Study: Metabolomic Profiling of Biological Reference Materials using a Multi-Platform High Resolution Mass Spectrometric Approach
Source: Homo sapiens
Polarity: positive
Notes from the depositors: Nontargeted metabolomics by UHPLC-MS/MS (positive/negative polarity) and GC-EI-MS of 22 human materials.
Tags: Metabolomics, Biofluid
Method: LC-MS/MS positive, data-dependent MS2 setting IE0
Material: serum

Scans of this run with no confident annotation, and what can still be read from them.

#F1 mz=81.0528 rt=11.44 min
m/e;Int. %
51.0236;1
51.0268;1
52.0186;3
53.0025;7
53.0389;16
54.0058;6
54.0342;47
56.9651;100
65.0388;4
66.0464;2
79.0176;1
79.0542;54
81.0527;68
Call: Unknown.

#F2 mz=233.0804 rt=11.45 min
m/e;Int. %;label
161.0596;15;C10H9O2+
174.0917;20;
205.0860;33;C12H13O3+
233.0807;100;C13H13O4+ precursor
Call: Best ion formula, uncertain: C13H13O4+.
Possible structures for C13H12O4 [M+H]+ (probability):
- 4,5,8-trihydroxy-2,6-dimethylnaphthalene-1-carbaldehyde, Cc1cc(O)c2c(C=O)c(C)cc(O)c2c1O (23%)
- 3-(2,6-dimethoxyphenyl)furan-2-carbaldehyde, COc1cccc(OC)c1-c1ccoc1C=O (5%)
- not listed (72%)

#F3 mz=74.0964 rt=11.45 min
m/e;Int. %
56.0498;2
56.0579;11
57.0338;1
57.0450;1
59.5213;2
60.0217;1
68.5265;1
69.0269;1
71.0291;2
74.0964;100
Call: Best ion formula, uncertain: C4H12N+.

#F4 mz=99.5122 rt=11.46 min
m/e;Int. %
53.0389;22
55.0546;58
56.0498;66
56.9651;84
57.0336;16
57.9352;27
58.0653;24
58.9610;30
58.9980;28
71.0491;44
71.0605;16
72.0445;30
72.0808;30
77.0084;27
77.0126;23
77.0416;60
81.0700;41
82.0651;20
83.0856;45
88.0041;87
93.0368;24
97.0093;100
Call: No confident match or formula.

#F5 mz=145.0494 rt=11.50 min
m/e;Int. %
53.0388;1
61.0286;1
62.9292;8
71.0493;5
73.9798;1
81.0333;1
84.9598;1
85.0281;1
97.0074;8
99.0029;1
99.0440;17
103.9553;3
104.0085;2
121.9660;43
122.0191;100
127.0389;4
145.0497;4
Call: Composition C6H9O4+; not identified further. Much of the strong signal is not assigned to this ion.

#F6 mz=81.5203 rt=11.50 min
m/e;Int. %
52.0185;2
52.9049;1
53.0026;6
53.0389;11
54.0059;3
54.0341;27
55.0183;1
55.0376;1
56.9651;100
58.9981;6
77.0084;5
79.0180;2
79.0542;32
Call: No annotation.

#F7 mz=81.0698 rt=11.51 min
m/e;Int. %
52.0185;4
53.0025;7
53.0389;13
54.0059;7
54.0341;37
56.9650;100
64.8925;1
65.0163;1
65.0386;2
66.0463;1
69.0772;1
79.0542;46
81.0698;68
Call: Composition C6H9+; not identified further. May be an in-source fragment.

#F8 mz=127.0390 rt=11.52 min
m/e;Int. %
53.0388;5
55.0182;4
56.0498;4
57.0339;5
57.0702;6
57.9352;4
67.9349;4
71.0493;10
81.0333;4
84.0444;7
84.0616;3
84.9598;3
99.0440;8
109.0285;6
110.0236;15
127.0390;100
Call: Composition C6H7O3+; not identified further.

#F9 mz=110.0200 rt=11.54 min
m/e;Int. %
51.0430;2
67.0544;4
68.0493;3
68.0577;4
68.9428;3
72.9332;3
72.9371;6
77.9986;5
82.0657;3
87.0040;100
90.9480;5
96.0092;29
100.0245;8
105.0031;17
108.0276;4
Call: Likely magnesium adduct ion: MgC2H4N3O+.

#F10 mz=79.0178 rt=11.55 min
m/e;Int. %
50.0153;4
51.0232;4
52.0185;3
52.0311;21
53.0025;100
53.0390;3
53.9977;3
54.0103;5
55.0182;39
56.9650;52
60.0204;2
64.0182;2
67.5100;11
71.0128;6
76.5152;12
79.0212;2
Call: Composition C5H3O+; not identified further. May be an in-source fragment.

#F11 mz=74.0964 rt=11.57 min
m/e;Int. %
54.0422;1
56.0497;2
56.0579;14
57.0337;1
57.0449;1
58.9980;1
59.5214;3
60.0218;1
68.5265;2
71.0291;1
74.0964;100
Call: Best ion formula, uncertain: C4H12N+.

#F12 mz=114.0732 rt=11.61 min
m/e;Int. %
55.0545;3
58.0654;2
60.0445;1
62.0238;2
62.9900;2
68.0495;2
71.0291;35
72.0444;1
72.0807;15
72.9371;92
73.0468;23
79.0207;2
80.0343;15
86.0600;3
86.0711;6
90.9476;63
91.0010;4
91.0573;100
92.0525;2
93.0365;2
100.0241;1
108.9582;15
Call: Unknown.

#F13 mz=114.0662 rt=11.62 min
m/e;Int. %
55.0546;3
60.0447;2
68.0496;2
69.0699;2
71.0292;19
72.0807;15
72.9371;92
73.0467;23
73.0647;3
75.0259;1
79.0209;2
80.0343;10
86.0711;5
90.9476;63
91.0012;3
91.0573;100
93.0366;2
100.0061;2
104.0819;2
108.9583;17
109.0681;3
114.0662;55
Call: Best ion formula, uncertain: C4H8N3O+. This spectrum alone may not be enough to confirm it. Much of the strong signal is not assigned to this ion.

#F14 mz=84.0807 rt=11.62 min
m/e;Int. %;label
56.0498;93;C3H6N+
72.0276;24;
84.0807;100;C5H10N+ precursor
Call: Ion C5H10N+, likely [M+H]+ of C5H9N; structure open.

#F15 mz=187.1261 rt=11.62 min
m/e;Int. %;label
58.9879;5;
62.0613;5;
83.0856;17;C6H11+
88.0215;93;C3H6NS+
88.9050;5;
110.1210;6;
146.0599;9;
187.1264;100;C9H19N2S+ precursor
Call: Ion C9H19N2S+, likely [M+H]+ of C9H18N2S; structure open.
Possible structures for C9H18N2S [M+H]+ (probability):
- 3-butyl-2,3,6,7-tetrahydro-1,4-thiazepin-5-amine, CCCCC1CSCCC(N)=N1 (6%)
- N-ethyl-4-propan-2-yl-1,3-thiazinan-2-imine, CCN=C1NC(C(C)C)CCS1 (5%)
- CSCC(N)=NC1CCCCC1 (in silico) (3%)
- not listed (86%)

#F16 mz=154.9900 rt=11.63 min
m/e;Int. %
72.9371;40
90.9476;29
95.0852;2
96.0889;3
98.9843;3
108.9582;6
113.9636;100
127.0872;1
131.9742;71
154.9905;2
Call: Likely inorganic or metal-containing ion.

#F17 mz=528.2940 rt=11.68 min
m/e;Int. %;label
69.0701;6;C5H9+
85.1013;6;C6H13+
113.0960;22;C7H13O+
139.1120;9;C9H15O+
149.0963;7;C10H13O+
165.1272;13;C11H17O+
183.1380;8;C11H19O2+
184.0726;9;C5H15NO4P+
185.1176;10;C10H17O3+
189.1125;8;C9H17O4+
203.1284;10;C10H19O4+
216.0640;6;C5H15NO6P+
241.1435;9;C13H21O4+
241.1958;6;C18H25+
259.1541;12;C13H23O5+
277.2157;89;C18H29O2+
295.2263;47;C18H31O3+
351.2528;42;C21H35O4+
369.2628;39;C21H37O5+
387.2737;100;C21H39O6+
431.2147;22;
510.2841;5;C23H45NO9P+
Call: Best ion formula, uncertain: C23H47NO10P+.

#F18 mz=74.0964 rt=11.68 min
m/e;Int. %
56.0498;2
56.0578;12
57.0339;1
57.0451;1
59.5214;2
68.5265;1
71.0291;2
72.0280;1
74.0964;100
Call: Best ion formula, uncertain: C4H12N+.

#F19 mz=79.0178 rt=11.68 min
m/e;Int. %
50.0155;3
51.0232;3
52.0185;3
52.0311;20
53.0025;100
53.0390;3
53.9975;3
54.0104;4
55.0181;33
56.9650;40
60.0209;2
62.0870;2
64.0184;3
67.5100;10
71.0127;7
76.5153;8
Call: Composition C5H3O+; not identified further. May be an in-source fragment.

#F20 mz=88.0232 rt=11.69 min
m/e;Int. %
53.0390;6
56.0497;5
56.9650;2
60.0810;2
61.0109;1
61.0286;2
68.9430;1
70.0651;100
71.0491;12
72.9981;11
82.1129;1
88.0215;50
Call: Unassigned.

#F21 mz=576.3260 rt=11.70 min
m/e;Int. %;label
64.0359;2;
86.0964;11;C5H12N+
92.0797;1;
104.1069;81;C5H14NO+
146.9816;5;C2H5NaO4P+
184.0719;1;
393.2608;21;C21H38NaO5+
517.2534;100;C23H43NaO9P+
576.3271;30;C26H52NNaO9P+ precursor
Call: Ion C26H52NNaO9P+, likely [M+Na]+ of C26H52NO9P; structure open.
Possible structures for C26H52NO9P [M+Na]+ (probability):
- CC(=O)OC(COCCCCCCCCCCCCCCCC(=O)O)COP(=O)([O-])OCC[N+](C)(C)C (6%)
- not listed (94%)

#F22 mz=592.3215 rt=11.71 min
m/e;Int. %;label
86.0963;15;C5H12N+
104.1069;59;C5H14NO+
146.9819;2;
184.0734;3;
353.2286;5;C18H34NaO5+
409.1988;2;
409.2555;59;C21H38NaO6+
533.2480;100;C23H43NaO10P+
592.3211;28;C26H52NNaO10P+ precursor
Call: Ion C26H52NNaO10P+, likely [M+Na]+ of C26H52NO10P; structure open.
